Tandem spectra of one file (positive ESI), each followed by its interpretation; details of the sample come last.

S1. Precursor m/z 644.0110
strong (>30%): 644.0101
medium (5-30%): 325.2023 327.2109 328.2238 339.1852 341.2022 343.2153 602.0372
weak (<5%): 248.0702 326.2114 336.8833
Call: Likely inorganic or metal-containing ion. This scan alone may not settle the call. Estimated probability 0.78. RT 4 s.

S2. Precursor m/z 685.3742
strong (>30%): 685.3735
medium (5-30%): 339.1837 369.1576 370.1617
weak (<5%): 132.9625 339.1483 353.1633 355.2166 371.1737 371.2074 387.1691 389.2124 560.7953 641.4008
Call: Candidate ion formulas, none certain: C34H57N2O10S+ 0.23. RT 148 s.

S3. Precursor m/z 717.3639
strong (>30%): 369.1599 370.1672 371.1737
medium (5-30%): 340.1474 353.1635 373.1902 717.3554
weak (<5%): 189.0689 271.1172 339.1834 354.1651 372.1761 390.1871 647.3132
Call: Candidate ion formulas, none certain: C34H57N2O12S+ 0.27. RT 148 s.

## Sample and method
MS platform: maXis
Preparation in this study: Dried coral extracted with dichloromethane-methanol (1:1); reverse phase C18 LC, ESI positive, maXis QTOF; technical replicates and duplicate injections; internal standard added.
Sample: extract: dichloromethane-methanol (1:1); run type: standard; material: cembrane diterpene reference compounds; method: C18 reverse phase, ESI positive, maXis
Study: Sarcophyton coral samples from Palau
Tags: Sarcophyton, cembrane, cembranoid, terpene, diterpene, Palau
